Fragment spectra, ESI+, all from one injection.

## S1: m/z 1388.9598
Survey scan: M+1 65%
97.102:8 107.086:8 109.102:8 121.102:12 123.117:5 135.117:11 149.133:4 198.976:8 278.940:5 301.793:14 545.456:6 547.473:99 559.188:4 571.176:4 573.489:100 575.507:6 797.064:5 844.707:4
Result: Tentative composition C75H140NO17P2+. This ion alone may not settle the call. Some main peaks are unassigned, so the spectrum may be mixed. Elutes at 529 s. Energy setting: 40.

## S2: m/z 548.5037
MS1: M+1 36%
57.071:12[C4H9+] 67.055:6[C5H7+] 74.097:6 81.071:5[C6H9+] 85.102:6[C6H13+] 95.087:5[C7H11+] 102.129:8 107.050:100[C7H7O+] 149.060:47[C9H9O2+] 163.111:8 167.071:9[C9H11O3+] 191.842:5 294.727:5 301.802:8 419.355:13[C27H47O3+] 527.099:6
Result: Likely Irganox 1076, CCCCCCCCCCCCCCCCCCOC(=O)CCc1cc(C(C)(C)C)c(O)c(C(C)(C)C)c1 or a close isomer (C35H62O3, [M+NH4]+). Class: Fatty Acyls. (p = 0.76). Elutes at 529 s. Energy setting: 40.
Chance of each structure for C35H62O3 [M+NH4]+: Irganox 1076, CCCCCCCCCCCCCCCCCCOC(=O)CCc1cc(C(C)(C)C)c(O)c(C(C)(C)C)c1: 76%; other: 24%

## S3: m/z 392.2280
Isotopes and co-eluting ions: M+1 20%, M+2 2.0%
69.034:10[C4H5O+] 113.060:100[C6H9O2+]
Result: [M+NH4]+ of C18H30O8; best candidate, uncertain: C=C(C)C(=O)OCCOCCOCCOCCOCCOC(=O)C(=C)C. (p = 0.68). Elutes at 529 s. Energy setting: 40.
Chance of each structure for C18H30O8 [M+NH4]+: C=C(C)C(=O)OCCOCCOCCOCCOCCOC(=O)C(=C)C: 68%; other: 32%

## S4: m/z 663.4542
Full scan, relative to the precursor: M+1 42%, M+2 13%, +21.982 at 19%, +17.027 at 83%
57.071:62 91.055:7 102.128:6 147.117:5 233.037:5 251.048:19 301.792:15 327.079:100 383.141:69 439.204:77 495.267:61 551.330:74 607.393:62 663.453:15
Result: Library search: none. Formula: undetermined. Low-mass fragments fit 102.128 C6H16N+, 91.055 C7H7+. Elutes at 529 s. Energy setting: 40.

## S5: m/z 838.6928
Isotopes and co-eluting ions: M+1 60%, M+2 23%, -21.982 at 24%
59.061:8 67.055:54[C5H7+] 69.071:41[C5H9+] 71.086:20[C5H11+] 79.055:30[C6H7+] 81.071:58[C6H9+] 83.087:17[C6H11+] 88.113:24 91.055:26[C7H7+] 93.071:24[C7H9+] 95.086:38[C7H11+] 105.071:16[C8H9+] 107.087:11[C8H11+] 109.102:14[C8H13+] 117.071:15[C9H9+] 121.102:13[C9H13+] 123.117:10[C9H15+] 131.086:14[C10H11+] 135.117:18[C10H15+] 159.117:9[C12H15+] 193.001:8 301.781:11 413.320:9 493.425:100 549.488:16 595.470:11
Result: The ion is C53H92NO6+. (p = 0.98). Elutes at 530 s. Energy setting: 40.

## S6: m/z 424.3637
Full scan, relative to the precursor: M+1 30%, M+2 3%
51.043:5 68.911:5 85.065:5[C5H9O+] 88.113:100 89.061:21 133.087:8 161.829:4 239.149:14 284.247:4 301.777:8 301.813:6 328.945:5
Result: Tentative composition C22H50NO6+. Class: Organooxygen compounds. (p = 0.89). Elutes at 530 s. Energy setting: 40.

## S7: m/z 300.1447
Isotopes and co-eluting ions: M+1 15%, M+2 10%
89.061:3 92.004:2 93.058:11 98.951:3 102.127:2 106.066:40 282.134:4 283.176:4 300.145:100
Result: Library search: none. Candidate ion formulas, none certain: C14H22NO6+, score 0.81. Top candidate: [M+H]+ of C14H21NO6. Assuming C14H22NO6+: main product ions: 106.066 C7H8N+, 89.061 C4H9O2+. Elutes at 530 s. Energy setting: 40.

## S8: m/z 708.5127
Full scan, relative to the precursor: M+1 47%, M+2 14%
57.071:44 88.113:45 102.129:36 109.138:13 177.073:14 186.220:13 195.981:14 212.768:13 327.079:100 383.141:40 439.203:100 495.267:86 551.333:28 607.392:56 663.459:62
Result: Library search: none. Formula: undetermined. Losses from the precursor: C2H7N to 663.459. Low-mass fragments fit 88.113 C5H14N+. Elutes at 530 s. Energy setting: 40.

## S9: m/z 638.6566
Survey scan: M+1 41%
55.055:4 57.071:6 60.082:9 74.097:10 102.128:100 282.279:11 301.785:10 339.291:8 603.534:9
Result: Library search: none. Candidate ion formulas, none certain: C40H84N3O2+, score 0.10. Low-mass fragments fit 102.128 C6H16N+. Elutes at 530 s. Energy setting: 40.

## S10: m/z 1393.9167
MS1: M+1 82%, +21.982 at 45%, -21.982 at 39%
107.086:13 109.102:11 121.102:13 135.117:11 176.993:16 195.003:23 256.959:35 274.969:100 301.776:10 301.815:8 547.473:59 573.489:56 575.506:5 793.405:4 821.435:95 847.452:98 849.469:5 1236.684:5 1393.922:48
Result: A weak lead: CL 66:5, C75H136O17P2, [M+Na]+. Some main peaks are unassigned, so the spectrum may be mixed. Elutes at 531 s. Energy setting: 40.

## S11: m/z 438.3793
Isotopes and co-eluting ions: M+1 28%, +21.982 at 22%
88.113:28 89.061:50 102.129:94 104.896:15 113.060:24[C6H9O2+] 114.065:14 133.087:34 134.101:17 215.849:19 235.848:15 239.150:100[C10H23O6+] 301.805:29
Result: Tentative composition C23H52NO6+. Class: Organooxygen compounds. (p = 0.75). Elutes at 531 s. Energy setting: 40.

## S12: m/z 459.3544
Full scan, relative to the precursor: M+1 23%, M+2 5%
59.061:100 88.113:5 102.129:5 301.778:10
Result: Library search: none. Formula: undetermined. Low-mass fragments fit 102.129 C6H16N+, 88.113 C5H14N+. Elutes at 531 s. Energy setting: 40.

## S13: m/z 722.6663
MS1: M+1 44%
55.055:49[C4H7+] 57.035:23[C3H5O+] 57.071:47[C4H9+] 59.061:55 60.082:26 67.055:49[C5H7+] 69.071:53[C5H9+] 71.087:26[C5H11+] 79.055:12[C6H7+] 81.071:53[C6H9+] 83.087:40[C6H11+] 85.102:17[C6H13+] 86.102:6 88.113:30 89.060:7 90.065:6 93.071:16[C7H9+] 95.086:50[C7H11+] 97.102:18[C7H13+] 102.129:14 107.086:12[C8H11+] 109.102:24[C8H13+] 121.102:10[C9H13+] 123.117:7[C9H15+] 203.204:7 251.080:6 301.768:9 301.808:17 313.274:100 327.081:12 339.289:45 372.138:7 423.383:37 439.203:7 449.399:72 687.630:48
Result: The ion is C45H88NO5+. (p = 0.95). Elutes at 531 s. Energy setting: 40.

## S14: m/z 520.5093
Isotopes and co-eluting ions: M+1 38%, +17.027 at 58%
55.055:27[C4H7+] 57.035:5[C3H5O+] 57.071:16[C4H9+] 67.055:32[C5H7+] 69.071:19[C5H9+] 71.086:7[C5H11+] 79.055:25[C6H7+] 81.071:23[C6H9+] 82.066:17[C5H8N+] 83.050:8[C5H7O+] 83.086:15[C6H11+] 88.113:6[C5H14N+] 89.060:6 91.055:6[C7H7+] 93.070:20[C7H9+] 95.086:21[C7H11+] 96.082:6[C6H10N+] 97.102:7[C7H13+] 102.128:19[C6H16N+] 107.086:9[C8H11+] 109.102:5[C8H13+] 121.102:9[C9H13+] 135.117:7[C10H15+] 218.265:4 252.269:6 256.264:5[C16H34NO+] 264.269:81 268.115:4 272.933:4 280.264:37 282.279:4 301.798:26 366.310:5 386.715:4 502.497:62 520.510:100[C34H66NO2+ (precursor)]
Result: The ion is C34H66NO2+. (p = 0.99). Elutes at 532 s. Energy setting: 40.

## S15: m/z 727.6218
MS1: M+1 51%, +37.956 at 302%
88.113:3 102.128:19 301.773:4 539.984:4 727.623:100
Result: The ion is C45H84NaO5+. This ion alone may not settle the call. Elutes at 532 s. Energy setting: 40.

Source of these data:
Organism: Homo sapiens; Rickettsia parkeri
Mass spectrometer: Thermo Q Exactive HF hybrid Orbitrap
Study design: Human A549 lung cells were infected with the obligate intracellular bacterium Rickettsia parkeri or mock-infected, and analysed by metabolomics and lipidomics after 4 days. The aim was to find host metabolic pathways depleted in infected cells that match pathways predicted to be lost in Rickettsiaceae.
Treatment: Rickettsia parkeri infection
Time: 4 days
Strain: A549
Material: A549 cells
Data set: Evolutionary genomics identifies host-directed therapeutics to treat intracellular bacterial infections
